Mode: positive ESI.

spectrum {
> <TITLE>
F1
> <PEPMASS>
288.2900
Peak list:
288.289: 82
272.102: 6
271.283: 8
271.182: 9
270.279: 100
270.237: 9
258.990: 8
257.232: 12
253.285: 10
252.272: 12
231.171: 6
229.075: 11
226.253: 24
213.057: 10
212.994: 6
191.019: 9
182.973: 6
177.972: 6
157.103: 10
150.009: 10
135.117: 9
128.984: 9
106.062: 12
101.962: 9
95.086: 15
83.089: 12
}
Ion C17H38NO2+, likely [M+H]+ of C17H37NO2; structure open. Estimated probability 0.70. RT 249 s.
Peak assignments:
- m/z 288.289 precursor
- m/z 270.279 C17H36NO+ (loss of H2O)
- m/z 95.086 C7H11+ (loss of C10H27NO2)

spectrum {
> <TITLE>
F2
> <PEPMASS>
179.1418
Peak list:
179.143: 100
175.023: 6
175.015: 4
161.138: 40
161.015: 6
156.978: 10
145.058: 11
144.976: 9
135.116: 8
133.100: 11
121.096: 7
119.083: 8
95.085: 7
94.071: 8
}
Mass differences fit C2H6O to 133.100. Fragments with one fitting formula: 135.116 C10H15+, 95.085 C7H11+. RT 276 s.

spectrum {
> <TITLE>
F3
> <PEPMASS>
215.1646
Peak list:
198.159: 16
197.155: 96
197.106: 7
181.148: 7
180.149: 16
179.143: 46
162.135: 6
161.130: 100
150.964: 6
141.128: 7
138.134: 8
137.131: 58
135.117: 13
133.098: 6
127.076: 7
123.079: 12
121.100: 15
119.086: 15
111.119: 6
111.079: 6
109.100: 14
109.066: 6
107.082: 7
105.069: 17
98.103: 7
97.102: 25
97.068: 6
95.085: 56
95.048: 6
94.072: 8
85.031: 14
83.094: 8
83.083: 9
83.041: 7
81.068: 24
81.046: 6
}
The ion is C12H23O3+. This scan alone may not settle the call. RT 241 s.

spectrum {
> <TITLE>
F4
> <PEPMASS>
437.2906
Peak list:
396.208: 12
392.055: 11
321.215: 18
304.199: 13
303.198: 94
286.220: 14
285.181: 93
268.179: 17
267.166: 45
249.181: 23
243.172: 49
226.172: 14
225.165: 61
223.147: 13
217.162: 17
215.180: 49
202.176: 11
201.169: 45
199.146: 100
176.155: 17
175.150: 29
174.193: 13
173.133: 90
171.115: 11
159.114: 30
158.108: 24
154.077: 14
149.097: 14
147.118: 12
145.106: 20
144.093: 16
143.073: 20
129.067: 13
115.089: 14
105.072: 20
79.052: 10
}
The ion is C25H41O6+. Some main peaks are unassigned, so the spectrum may be mixed. RT 274 s.

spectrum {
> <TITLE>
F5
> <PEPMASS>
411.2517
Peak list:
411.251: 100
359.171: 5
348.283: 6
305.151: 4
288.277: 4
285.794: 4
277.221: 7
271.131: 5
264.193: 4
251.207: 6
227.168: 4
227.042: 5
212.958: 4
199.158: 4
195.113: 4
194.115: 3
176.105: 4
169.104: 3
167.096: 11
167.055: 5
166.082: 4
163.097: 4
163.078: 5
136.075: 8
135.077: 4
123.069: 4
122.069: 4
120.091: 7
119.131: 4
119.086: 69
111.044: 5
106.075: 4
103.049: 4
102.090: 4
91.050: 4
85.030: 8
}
Tentative composition C24H36NaO4+. This scan alone may not settle the call. Estimated probability 0.75. RT 241 s.
Peak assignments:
- m/z 411.251 precursor
- m/z 271.131 C17H19O3+ (loss of C7H17NaO)
- m/z 135.077 C7H12NaO+
- m/z 119.086 C9H11+
- m/z 111.044 C6H7O2+

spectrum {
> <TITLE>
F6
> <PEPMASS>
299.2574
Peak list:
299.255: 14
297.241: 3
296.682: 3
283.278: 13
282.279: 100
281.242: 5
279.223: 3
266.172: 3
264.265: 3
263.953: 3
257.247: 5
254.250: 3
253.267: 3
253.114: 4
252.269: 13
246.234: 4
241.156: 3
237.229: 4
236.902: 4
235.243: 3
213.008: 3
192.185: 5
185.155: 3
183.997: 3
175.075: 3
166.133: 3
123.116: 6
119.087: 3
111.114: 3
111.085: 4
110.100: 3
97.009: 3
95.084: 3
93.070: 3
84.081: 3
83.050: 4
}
The ion is C18H35O3+. Some main peaks are unassigned, so the spectrum may be mixed. RT 268 s.

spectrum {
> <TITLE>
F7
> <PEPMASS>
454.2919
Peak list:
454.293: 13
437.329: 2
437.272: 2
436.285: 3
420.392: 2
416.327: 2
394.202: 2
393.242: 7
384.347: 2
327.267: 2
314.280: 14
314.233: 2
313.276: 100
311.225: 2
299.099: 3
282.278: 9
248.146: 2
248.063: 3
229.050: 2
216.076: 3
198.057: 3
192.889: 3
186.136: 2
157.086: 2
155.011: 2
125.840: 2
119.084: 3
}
The ion is C21H45NO7P+. This scan alone may not settle the call. RT 284 s.

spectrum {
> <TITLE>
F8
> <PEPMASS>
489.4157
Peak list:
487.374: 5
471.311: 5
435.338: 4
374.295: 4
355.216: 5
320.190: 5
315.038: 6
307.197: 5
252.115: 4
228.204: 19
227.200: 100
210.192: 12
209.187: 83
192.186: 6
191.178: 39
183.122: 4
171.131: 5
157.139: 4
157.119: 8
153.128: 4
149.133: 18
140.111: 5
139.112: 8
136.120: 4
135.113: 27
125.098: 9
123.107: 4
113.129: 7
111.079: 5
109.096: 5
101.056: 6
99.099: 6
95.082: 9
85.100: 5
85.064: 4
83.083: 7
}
Fragments with one fitting formula: 149.133 C11H17+, 139.112 C9H15O+. RT 251 s.

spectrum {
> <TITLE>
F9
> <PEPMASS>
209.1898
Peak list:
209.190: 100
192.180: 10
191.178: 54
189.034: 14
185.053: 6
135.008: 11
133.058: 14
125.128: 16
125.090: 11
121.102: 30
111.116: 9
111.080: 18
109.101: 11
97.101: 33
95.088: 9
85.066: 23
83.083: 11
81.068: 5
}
The ion is C14H25O+. RT 251 s.

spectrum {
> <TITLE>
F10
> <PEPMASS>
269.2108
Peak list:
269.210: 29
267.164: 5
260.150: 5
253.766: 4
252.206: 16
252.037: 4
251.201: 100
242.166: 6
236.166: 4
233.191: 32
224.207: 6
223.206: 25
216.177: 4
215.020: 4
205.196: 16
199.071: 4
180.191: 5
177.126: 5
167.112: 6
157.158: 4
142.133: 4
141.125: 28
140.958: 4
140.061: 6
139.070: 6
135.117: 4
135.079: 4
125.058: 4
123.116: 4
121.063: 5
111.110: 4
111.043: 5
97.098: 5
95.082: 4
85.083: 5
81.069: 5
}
The ion is C16H29O3+. RT 248 s.

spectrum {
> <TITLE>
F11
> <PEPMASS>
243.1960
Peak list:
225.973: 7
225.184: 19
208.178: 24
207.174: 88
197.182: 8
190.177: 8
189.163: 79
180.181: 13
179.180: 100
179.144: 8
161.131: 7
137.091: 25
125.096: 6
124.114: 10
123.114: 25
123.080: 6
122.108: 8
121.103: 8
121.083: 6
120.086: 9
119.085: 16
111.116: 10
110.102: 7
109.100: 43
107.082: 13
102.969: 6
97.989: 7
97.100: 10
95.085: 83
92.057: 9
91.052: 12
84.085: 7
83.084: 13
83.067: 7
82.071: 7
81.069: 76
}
Mass differences fit H2O to 225.184, 2 H2O to 207.174, 3 H2O to 189.163, CH2O2 + H2O to 179.180. Fragments with one fitting formula: 125.096 C8H13O+, 95.085 C7H11+, 81.069 C6H9+. RT 265 s.

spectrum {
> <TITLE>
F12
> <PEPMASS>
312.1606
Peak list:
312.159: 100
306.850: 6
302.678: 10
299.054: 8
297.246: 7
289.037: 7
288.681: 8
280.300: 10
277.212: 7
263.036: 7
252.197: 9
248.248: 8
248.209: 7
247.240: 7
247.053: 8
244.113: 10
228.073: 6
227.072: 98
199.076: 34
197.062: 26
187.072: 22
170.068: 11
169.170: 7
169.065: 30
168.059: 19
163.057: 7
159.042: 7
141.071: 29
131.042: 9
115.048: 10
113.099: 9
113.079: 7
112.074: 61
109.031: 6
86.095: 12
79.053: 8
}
Tentative composition C19H22NO3+. RT 260 s.

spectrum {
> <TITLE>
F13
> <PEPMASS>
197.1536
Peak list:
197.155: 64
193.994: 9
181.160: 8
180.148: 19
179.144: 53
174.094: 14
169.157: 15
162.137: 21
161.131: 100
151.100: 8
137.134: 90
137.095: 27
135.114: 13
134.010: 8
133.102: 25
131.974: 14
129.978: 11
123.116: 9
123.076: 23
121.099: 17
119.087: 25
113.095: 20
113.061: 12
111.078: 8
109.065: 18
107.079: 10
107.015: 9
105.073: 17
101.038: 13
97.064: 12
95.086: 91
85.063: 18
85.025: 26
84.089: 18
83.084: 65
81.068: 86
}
Mass differences fit CO to 169.157, 2 H2O to 161.131. Fragments with one fitting formula: 123.116 C9H15+, 109.065 C7H9O+, 95.086 C7H11+. RT 242 s.

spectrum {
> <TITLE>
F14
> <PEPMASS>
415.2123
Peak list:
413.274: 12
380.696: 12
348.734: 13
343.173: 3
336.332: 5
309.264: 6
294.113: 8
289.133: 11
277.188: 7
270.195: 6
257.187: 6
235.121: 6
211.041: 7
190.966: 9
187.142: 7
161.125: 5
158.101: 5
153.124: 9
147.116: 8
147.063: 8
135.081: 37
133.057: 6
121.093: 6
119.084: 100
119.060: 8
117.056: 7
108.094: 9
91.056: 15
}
The ion is C24H31O6+. This scan alone may not settle the call. Some main peaks are unassigned, so the spectrum may be mixed. RT 243 s.

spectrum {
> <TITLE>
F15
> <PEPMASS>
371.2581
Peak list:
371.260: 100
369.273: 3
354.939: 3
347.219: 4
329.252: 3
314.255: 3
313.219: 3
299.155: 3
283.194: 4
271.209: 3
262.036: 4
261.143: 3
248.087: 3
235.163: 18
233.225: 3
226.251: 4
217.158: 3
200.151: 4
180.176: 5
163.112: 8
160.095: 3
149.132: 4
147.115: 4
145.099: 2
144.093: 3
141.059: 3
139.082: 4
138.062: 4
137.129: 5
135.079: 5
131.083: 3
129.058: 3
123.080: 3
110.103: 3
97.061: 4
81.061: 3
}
Fragments with one fitting formula: 149.132 C11H17+, 123.080 C8H11O+. RT 283 s.

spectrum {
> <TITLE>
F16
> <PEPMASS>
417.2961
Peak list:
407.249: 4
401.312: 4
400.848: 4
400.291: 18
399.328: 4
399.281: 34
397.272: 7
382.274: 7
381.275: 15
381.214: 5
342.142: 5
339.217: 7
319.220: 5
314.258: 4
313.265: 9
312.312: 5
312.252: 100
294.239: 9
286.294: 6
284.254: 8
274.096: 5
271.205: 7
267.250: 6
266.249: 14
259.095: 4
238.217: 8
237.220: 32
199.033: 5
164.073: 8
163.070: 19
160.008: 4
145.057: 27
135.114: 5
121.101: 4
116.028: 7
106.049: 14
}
Tentative composition C21H41N2O6+. This scan alone may not settle the call. Estimated probability 0.76. RT 272 s.
Peak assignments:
- m/z 381.275 C21H37N2O4+ (loss of 2 H2O)
- m/z 339.217 C19H31O5+ (loss of C2H10N2O)
- m/z 312.252 C18H34NO3+ (loss of C3H7NO3)
- m/z 271.205 C19H27O+ (loss of C2H14N2O5)
- m/z 237.220 C16H29O+ (loss of C5H12N2O5)
Possible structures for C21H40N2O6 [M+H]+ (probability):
- CCCCCCCCCCCCCC(O)CC(=O)NCC(=O)NC(CO)C(=O)O (in silico) (0.07)
- CCCCCCCCCCCCCCC(O)C(=O)NCC(=O)NC(CO)C(=O)O (in silico) (0.04)
- not listed (0.89)

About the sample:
Organism or sample type: Homo sapiens
Instrument: maXis
This injection: method: reverse phase C18, ESI positive, maXis II; material: feces; extract: methanol-water (1:1); clinical group: healthy
Title: twin study
Accession: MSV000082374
